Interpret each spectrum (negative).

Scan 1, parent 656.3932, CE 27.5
78.959;0.112 [O3P-]
80.965;0.051
140.012;0.045 [C2H7NO4P-]
199.134;1.000 [C11H19O3-]
200.137;0.057
277.217;0.269 [C18H29O2-]
474.262;0.040 [C23H41NO7P-]
555.284;0.090
656.394;0.094 [C34H59NO9P- precursor]
What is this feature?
[M-H]- of C34H60NO9P; a weak lead is CCC=CCC=CCC=CCCCCCCCC(=O)NCCOP(=O)(O)OCC(COC(=O)CC)OC(=O)CCCCCCC or something close to it. Likely class: Glycerophospholipids. (p = 0.52).

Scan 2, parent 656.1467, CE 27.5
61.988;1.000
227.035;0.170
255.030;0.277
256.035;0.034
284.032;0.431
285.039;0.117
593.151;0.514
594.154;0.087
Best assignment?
Tentative formulas, best first: C20H35NO21P- (100% of fragment height).

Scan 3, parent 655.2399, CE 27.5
121.030;1.000 [C7H5O2-]
371.149;0.050
493.187;0.227 [C28H29O8-]
494.189;0.032
What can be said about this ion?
Likely formula C34H40O13 ([M-H]-, ion C34H39O13-). (p = 0.71).

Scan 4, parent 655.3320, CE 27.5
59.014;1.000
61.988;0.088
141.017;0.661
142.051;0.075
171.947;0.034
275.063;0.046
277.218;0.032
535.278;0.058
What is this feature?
Fragments with one fitting formula: 142.051 C6H8NO3-, 59.014 C2H3O2-.

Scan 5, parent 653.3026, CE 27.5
59.014;1.000 [C2H3O2-]
61.988;0.058
71.014;0.177 [C3H3O2-]
73.029;0.061 [C3H5O2-]
85.029;0.046 [C4H5O2-]
89.025;0.157 [C3H5O3-]
99.045;0.057 [C5H7O2-]
101.024;0.107 [C4H5O3-]
103.004;0.063 [C3H3O4-]
109.029;0.052 [C6H5O2-]
113.024;0.083 [C5H5O3-]
115.040;0.048 [C5H7O3-]
125.024;0.056 [C6H5O3-]
134.037;0.096
135.045;0.097 [C8H7O2-]
150.032;0.076
161.082;0.802 [C7H13O4-]
165.055;0.082
178.026;0.063
179.035;0.049 [C9H7O4-]
193.051;0.168 [C10H9O4-]
203.093;0.179 [C9H15O5-]
205.035;0.046
211.076;0.157
212.079;0.141
239.107;0.055
389.125;0.049
533.262;0.112 [C25H41O12-]
What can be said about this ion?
Ion formula probably C29H49O16-. (p = 0.76).

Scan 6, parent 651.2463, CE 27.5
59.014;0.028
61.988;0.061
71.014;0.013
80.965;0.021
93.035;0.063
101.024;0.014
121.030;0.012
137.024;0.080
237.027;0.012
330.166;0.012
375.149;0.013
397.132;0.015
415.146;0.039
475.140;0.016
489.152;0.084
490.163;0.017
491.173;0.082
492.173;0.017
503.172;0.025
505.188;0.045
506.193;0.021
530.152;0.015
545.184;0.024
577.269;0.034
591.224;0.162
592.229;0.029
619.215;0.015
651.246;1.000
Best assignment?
Precursor loses C6H10O4 to 505.188. Fragments with one fitting formula: 101.024 C4H5O3-, 93.035 C6H5O-, 71.014 C3H3O2-, 59.014 C2H3O2-. Possible markers: 93.035 (phenolate).

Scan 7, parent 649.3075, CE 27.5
55.019;0.056 [C3H3O-]
59.014;0.919 [C2H3O2-]
61.988;0.166
71.014;0.594 [C3H3O2-]
72.993;0.149 [C2HO3-]
73.029;0.180 [C3H5O2-]
83.014;0.089 [C4H3O2-]
85.029;0.257 [C4H5O2-]
87.009;0.122 [C3H3O3-]
89.025;0.131 [C3H5O3-]
95.014;0.080 [C5H3O2-]
99.009;0.069 [C4H3O3-]
101.025;0.318 [C4H5O3-]
113.025;0.231 [C5H5O3-]
119.050;0.070 [C8H7O-]
125.024;0.073 [C6H5O3-]
143.035;0.063 [C6H7O4-]
161.046;0.098 [C6H9O5-]
285.112;0.167
311.093;0.166 [C18H15O5-]
329.103;0.061 [C18H17O6-]
401.254;0.096 [C21H37O7-]
487.267;0.131
545.296;1.000
546.297;0.137
563.307;0.779 [C27H47O12-]
564.310;0.078
605.321;0.098 [C29H49O13-]
Which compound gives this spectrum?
Composition C30H49O15-; not identified further. Likely class: Prenol lipids. (p = 0.95).

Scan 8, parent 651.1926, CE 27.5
59.014;0.109 [C2H3O2-]
71.014;0.044 [C3H3O2-]
109.030;0.116 [C6H5O2-]
115.004;0.037
122.037;0.037
135.045;0.333 [C8H7O2-]
147.045;0.074 [C9H7O2-]
148.053;0.160 [C9H8O2-•]
179.035;0.267 [C9H7O4-]
211.076;1.000 [C14H11O2-]
212.079;0.065
237.092;0.056 [C16H13O2-]
239.108;0.428 [C16H15O2-]
240.112;0.041
283.097;0.078 [C17H15O4-]
341.087;0.044
445.150;0.034
489.141;0.154 [C24H25O11-]
651.193;0.704 [C30H35O16- precursor]
Which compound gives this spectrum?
Ion formula probably C30H35O16-. (p = 0.85).

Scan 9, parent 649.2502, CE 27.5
59.014;0.654 [C2H3O2-]
71.014;0.041 [C3H3O2-]
73.029;0.057 [C3H5O2-]
101.024;0.047 [C4H5O3-]
121.030;1.000 [C7H5O2-]
205.087;0.059 [C12H13O3-]
What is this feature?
Likely formula C31H40O12 ([M+HCOO]-, ion C32H41O14-). (p = 0.70).
Candidates for C31H40O12 [M+HCOO]-, with the chance of each: 34% 13-O-Deacetyltaxumairol Z, CC(=O)OCC12C(O)CC3OCC3(OC(C)=O)C1C(OC(=O)c1ccccc1)C1(C(C)(C)O)CC(O)C(C)=C1C(O)C2O | 66% not listed

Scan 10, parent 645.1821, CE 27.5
59.014;0.060 [C2H3O2-]
61.988;0.073
71.014;0.046 [C3H3O2-]
72.993;0.050 [C2HO3-]
87.009;0.063 [C3H3O3-]
147.045;0.066 [C9H7O2-]
205.102;0.031
207.118;0.045 [C16H15-]
233.097;0.071 [C17H13O-]
251.107;0.154
295.098;1.000 [C18H15O4-]
296.101;0.089
Annotation?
Likely formula C31H34O15 ([M-H]-, ion C31H33O15-). (p = 0.74).

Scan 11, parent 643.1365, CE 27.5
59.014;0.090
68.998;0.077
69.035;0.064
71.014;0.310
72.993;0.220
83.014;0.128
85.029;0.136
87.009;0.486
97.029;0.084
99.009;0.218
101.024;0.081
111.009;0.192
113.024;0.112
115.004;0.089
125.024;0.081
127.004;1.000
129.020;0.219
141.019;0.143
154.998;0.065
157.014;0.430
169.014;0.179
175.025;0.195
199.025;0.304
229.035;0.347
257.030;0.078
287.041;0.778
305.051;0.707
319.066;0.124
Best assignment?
Fragments with one fitting formula: 127.004 C5H3O4-, 115.004 C4H3O4-, 113.024 C5H5O3-, 111.009 C5H3O3-, 101.024 C4H5O3-, 99.009 C4H3O3-, 87.009 C3H3O3-, 85.029 C4H5O2-, 83.014 C4H3O2-, 72.993 C2HO3-, 71.014 C3H3O2-, 69.035 C4H5O-, 59.014 C2H3O2-.

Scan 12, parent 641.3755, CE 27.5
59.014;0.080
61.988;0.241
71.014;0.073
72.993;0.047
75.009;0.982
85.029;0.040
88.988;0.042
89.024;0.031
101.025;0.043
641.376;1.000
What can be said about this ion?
Fragments with one fitting formula: 75.009 C2H3O3-, 71.014 C3H3O2-, 59.014 C2H3O2-.

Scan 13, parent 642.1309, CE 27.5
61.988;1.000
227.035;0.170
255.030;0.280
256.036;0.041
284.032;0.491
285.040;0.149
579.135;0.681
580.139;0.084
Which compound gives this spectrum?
Unassigned.

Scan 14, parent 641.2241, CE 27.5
59.014;0.032
61.988;0.063
121.030;1.000 [C7H5O2-]
175.040;0.043 [C10H7O3-]
342.110;0.066
357.134;0.143 [C20H21O6-]
479.171;0.489 [C27H27O8-]
480.175;0.071
What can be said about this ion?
Ion formula probably C33H37O13-. (p = 0.83).

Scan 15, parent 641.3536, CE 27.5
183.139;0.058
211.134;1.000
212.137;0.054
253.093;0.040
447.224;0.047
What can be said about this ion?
Tentative formulas, best first: C33H53O12- (91% of fragment height). Under C33H53O12-: assigned ions: 447.224 C21H35O10-, 253.093 C9H17O8-, 211.134 C12H19O3-, 183.139 C11H19O2-.

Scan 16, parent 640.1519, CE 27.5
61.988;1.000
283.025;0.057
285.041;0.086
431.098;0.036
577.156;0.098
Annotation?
Tentative formulas, best first: C20H35NO20P- (100% of fragment height).

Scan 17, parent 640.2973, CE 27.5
59.014;0.371 [C2H3O2-]
61.988;0.530
71.014;0.279 [C3H3O2-]
72.993;0.108 [C2HO3-]
73.029;0.086 [C3H5O2-]
85.029;0.118 [C4H5O2-]
88.988;0.085 [C2HO4-]
89.024;0.124 [C3H5O3-]
101.024;0.114 [C4H5O3-]
105.019;0.117 [C3H5O4-]
113.024;0.112 [C5H5O3-]
120.996;0.160
125.024;0.102 [C6H5O3-]
134.037;0.099
135.045;0.101 [C8H7O2-]
147.045;0.233 [C9H7O2-]
150.032;0.138 [C8H6O3-•]
164.072;0.525 [C9H10NO2-]
165.055;0.148 [C9H9O3-]
181.050;0.124 [C9H9O4-]
193.050;0.127
194.054;0.082
195.066;0.133
206.082;1.000 [C11H12NO3-]
315.014;0.101
316.022;0.095
317.029;0.081
479.081;0.086
Annotation?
Ion formula probably C31H46NO13-. (p = 0.89).

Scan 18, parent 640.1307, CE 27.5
57.034;0.131 [C3H5O-]
61.988;0.262
71.014;0.059 [C3H3O2-]
109.029;0.201 [C6H5O2-]
123.045;0.154 [C7H7O2-]
125.024;1.000 [C6H5O3-]
137.025;0.190 [C7H5O3-]
151.040;0.128 [C8H7O3-]
161.024;0.284 [C9H5O3-]
164.011;0.057
165.020;0.064 [C8H5O4-]
175.040;0.121 [C10H7O3-]
177.019;0.056
187.040;0.106 [C11H7O3-]
203.071;0.108 [C12H11O3-]
205.050;0.116
245.044;0.055
245.082;0.179 [C14H13O4-]
255.030;0.126
273.040;0.065
287.055;0.129
289.071;0.707
315.015;0.057
407.077;0.646 [C22H15O8-]
408.078;0.073
425.087;0.500
451.102;0.226
577.135;0.263
Best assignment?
Ion formula probably C30H26NO15-. (p = 0.77).

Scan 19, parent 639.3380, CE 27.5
59.014;0.608 [C2H3O2-]
61.988;0.435
71.014;0.499 [C3H3O2-]
85.030;0.130 [C4H5O2-]
87.009;0.136 [C3H3O3-]
89.024;0.291 [C3H5O3-]
99.045;0.119 [C5H7O2-]
101.024;0.318 [C4H5O3-]
111.081;0.102 [C7H11O-]
113.025;0.169 [C5H5O3-]
119.035;0.124 [C4H7O4-]
125.097;0.146 [C8H13O-]
161.045;0.096 [C6H9O5-]
171.103;0.936 [C9H15O3-]
209.118;0.217
211.133;0.230
215.143;0.086
233.154;0.389
235.082;0.135 [C9H15O7-]
235.133;0.202
249.150;0.463 [C15H21O3-]
385.238;0.295
403.248;0.594
421.258;0.193
459.276;0.240 [C27H39O6-]
621.328;1.000 [C33H49O11-]
622.331;0.172
639.338;0.915 [C33H51O12- precursor]
Identity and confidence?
Ion formula probably C33H51O12-. (p = 0.63).

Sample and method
Source given for the study: Euonymus alatus
Mass spectrometer: Q Exactive
Data set: Reference metabolome of Euonymus alatus, several tissues, redundant spectra removed
